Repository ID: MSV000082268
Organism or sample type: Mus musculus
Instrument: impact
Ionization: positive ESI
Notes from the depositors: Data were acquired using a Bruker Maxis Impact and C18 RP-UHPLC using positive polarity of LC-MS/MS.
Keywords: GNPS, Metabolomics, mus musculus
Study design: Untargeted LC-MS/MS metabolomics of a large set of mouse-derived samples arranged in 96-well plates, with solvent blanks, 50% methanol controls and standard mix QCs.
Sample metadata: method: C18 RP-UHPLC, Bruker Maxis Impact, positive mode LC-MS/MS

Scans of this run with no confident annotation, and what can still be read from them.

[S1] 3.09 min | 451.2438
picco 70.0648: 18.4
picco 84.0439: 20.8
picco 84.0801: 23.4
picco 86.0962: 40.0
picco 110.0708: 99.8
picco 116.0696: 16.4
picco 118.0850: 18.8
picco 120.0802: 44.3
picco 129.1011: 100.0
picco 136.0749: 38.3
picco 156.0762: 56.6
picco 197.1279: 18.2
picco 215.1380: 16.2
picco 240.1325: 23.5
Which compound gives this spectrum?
Small ions: 118.0850 C5H12NO2+, 116.0696 C5H10NO2+, 86.0962 C5H12N+, 84.0801 C5H10N+, 84.0439 C4H6NO+, 70.0648 C4H8N+.

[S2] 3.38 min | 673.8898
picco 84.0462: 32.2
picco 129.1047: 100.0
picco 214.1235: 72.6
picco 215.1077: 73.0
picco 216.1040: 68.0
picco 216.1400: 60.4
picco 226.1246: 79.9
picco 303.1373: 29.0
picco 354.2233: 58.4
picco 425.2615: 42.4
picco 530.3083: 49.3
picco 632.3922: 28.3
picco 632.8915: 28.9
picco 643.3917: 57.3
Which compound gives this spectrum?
Not annotated.

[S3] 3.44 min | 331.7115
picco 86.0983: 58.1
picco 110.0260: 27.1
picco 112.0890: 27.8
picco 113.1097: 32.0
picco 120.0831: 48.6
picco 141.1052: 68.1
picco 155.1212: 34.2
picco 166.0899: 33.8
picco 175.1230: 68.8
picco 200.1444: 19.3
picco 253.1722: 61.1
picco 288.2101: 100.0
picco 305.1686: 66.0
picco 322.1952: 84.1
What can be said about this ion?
Unknown.

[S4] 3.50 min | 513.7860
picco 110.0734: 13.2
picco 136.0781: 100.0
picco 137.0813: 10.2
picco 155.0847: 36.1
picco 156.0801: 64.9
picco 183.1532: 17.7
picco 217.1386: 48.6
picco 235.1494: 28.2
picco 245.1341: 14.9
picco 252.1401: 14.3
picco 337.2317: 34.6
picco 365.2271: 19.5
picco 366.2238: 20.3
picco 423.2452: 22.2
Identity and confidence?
Small ions: 156.0801 C11H10N+, 155.0847 C12H11+.

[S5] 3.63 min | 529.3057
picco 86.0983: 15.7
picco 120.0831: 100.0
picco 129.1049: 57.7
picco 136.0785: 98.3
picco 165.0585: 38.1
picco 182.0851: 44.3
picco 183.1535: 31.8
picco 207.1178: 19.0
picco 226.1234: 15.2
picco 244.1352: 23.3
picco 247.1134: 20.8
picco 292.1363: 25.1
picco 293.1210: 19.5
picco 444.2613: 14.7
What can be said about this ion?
Best ion formula, uncertain: C22H41N8O7+. This spectrum alone may not be enough to confirm it. Much of the strong signal is not assigned to this ion.

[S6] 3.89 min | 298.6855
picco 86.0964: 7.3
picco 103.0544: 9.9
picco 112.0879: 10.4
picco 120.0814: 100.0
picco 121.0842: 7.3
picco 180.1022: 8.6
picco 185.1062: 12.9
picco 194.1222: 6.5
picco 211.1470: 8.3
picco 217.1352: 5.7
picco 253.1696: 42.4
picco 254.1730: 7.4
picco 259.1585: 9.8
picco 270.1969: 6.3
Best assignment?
Small ions: 86.0964 C5H12N+.

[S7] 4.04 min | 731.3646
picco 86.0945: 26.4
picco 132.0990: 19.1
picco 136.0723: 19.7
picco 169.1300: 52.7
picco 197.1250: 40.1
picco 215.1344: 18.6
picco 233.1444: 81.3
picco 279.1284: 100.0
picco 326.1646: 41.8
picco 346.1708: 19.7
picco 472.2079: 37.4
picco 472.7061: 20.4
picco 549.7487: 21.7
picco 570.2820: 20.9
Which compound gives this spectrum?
No annotation.

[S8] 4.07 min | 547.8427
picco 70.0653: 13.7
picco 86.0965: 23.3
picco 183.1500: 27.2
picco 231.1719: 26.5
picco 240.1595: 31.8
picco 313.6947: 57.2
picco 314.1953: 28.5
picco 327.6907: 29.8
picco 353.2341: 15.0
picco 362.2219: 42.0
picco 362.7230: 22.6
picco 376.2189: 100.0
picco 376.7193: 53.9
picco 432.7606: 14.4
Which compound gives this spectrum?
Small ions: 86.0965 C5H12N+, 70.0653 C4H8N+.

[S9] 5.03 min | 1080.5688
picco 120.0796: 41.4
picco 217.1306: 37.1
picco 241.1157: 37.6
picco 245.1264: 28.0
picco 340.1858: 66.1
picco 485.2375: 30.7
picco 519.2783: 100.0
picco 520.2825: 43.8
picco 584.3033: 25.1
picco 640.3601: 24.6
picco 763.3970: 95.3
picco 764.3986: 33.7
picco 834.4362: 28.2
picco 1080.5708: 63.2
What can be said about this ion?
No confident match or formula.

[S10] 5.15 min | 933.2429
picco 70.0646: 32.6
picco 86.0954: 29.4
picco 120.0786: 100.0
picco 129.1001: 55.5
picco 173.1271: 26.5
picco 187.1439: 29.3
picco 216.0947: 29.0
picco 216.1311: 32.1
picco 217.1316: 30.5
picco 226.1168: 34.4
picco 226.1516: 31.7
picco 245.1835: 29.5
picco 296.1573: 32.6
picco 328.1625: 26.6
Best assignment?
Small ions: 86.0954 C5H12N+, 70.0646 C4H8N+.

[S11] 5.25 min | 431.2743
picco 133.1012: 1.9
picco 147.1153: 2.4 C11H15+
picco 151.0727: 4.4 C7H12NaO2+
picco 159.1142: 2.1
picco 255.2062: 2.0
picco 355.2609: 10.8 C24H35O2+ loss of H5NaO3
picco 356.2689: 2.5 C24H36O2+•
picco 357.2694: 2.4
picco 411.2192: 4.3
picco 429.2397: 3.9
picco 431.2749: 100.0 C24H40NaO5+ (precursor)
Which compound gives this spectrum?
Best ion formula, uncertain: C24H40NaO5+.

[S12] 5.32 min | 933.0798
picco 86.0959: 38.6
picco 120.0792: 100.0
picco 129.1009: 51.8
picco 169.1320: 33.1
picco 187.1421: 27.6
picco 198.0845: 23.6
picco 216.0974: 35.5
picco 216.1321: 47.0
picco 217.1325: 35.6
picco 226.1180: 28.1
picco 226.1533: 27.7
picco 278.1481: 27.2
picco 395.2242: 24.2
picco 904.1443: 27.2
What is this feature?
Small ions: 86.0959 C5H12N+.
